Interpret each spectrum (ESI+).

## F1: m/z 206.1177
58.0657 46 C3H8N+
72.9376 3
83.0606 5
107.0609 3
113.9638 14
114.9651 4
115.9642 57
116.0531 5
123.0443 27 C7H7O2+ (C5H9N lost)
124.0872 17
131.9742 4
132.9783 3
133.9749 17
147.0809 3 C10H11O+ (C2H5NO lost)
148.0870 5
149.0598 12 C9H9O2+ (C3H7N lost)
156.1096 3
161.0966 5 C11H13O+ (CH3NO lost)
164.0943 3
164.1067 9 C10H14NO+ (C2H2O lost)
165.0636 3
165.0914 12 C10H13O2+ (C2H3N lost)
165.1137 22
166.0969 3
174.0679 3
184.0018 5
189.0908 26 C12H13O2+ (NH3 lost)
190.0975 5
206.1174 100 C12H16NO2+ (precursor)
Identity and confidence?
Composition C12H16NO2+; not identified further. Estimated probability 0.99. Retention 705 s.

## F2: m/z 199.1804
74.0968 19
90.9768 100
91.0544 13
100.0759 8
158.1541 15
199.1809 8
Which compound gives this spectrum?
Best ion formula, uncertain: C11H23N2O+. Much of the strong signal is not assigned to this ion. Retention 687 s.

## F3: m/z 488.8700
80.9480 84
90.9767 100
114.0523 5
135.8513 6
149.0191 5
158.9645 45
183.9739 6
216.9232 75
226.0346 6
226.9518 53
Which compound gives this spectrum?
Likely inorganic or metal-containing ion. Estimated probability 0.80. Retention 704 s.

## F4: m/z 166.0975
83.0606 6 C4H7N2+ (C4H5NO lost)
84.9460 3
102.9563 4
107.0605 11 C6H7N2+ (C2H5NO lost)
116.9722 5
124.0871 100 C6H10N3+ (C2H2O lost)
125.0711 13 C6H9N2O+ (C2H3N lost)
125.0823 10
125.0906 3
125.9724 6
142.9674 7
148.0869 14 C8H10N3+ (H2O lost)
149.0716 6 C8H9N2O+ (NH3 lost)
166.0975 30 C8H12N3O+ (precursor)
Identity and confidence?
Likely formula C8H11N3O ([M+H]+, ion C8H12N3O+). Estimated probability 0.86. Retention 704 s.
Ranked candidates for C8H11N3O [M+H]+: N-(2,5-dimethylpyrimidin-4-yl)acetamide, CC(=O)Nc1nc(C)ncc1C (in silico), p=9%; CC(=O)Nc1cnc(C)nc1C (in silico), p=4%; CC(=O)Nc1nc(C)cnc1C (in silico), p=4%; other, p=83%

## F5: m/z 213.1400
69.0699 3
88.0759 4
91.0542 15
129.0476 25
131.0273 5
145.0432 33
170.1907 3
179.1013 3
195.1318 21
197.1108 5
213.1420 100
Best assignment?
Small ions: 91.0542 C7H7+, 69.0699 C5H9+. Often a marker: 91.0542 (benzyl or tropylium); isomers are possible. Retention 704 s.

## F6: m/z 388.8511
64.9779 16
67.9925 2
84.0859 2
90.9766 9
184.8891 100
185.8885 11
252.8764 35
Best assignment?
Likely inorganic or metal-containing ion. Estimated probability 0.80. Retention 705 s.

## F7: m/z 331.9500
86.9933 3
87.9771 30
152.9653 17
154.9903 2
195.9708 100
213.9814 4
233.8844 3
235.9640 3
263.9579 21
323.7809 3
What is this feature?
Likely inorganic or metal-containing ion. Estimated probability 0.80. Retention 698 s.

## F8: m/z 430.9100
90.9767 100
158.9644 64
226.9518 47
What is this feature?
Likely inorganic or metal-containing ion. Estimated probability 0.80. Retention 689 s.

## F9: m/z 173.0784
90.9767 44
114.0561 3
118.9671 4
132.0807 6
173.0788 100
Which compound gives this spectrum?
Best ion formula, uncertain: C6H14NaO4+. Retention 704 s.

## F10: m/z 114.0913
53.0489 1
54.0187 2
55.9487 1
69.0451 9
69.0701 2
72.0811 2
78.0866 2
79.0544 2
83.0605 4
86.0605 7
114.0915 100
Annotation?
Composition C6H12NO+; not identified further. Retention 700 s.

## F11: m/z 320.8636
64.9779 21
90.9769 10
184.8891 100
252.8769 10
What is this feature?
Likely inorganic or metal-containing ion. Estimated probability 0.80. Retention 705 s.

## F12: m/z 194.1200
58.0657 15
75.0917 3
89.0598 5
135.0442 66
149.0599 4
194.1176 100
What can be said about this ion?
Small ions: 89.0598 C4H9O2+, 58.0657 C3H8N+. Retention 702 s.

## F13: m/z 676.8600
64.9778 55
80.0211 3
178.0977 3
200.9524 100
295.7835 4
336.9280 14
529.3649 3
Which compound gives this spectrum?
Likely inorganic or metal-containing ion. Estimated probability 0.80. Retention 704 s.

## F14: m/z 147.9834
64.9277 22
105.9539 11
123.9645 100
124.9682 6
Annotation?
Likely inorganic or metal-containing ion. Estimated probability 0.80. Retention 701 s.

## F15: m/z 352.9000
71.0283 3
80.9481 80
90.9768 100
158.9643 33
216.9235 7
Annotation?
Likely inorganic or metal-containing ion. Estimated probability 0.80. Retention 703 s.

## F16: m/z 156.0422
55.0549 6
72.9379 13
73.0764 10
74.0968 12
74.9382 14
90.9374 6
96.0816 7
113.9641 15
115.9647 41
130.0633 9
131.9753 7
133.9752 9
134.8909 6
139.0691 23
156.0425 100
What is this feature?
Likely inorganic or metal-containing ion. This scan alone may not settle the call. Estimated probability 0.78. Retention 705 s.

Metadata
Sample origin: Rattus norvegicus
Mass spectrometer: Q Exactive
Study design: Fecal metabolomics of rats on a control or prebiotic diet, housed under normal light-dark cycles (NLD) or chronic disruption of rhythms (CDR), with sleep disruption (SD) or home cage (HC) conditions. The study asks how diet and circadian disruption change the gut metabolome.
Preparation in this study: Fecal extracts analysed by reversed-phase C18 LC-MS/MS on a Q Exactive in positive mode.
This injection: setting: normal light-dark cycle; treatment: prebiotic diet; material: feces
Dataset: ONR Primary - Rat - fecal
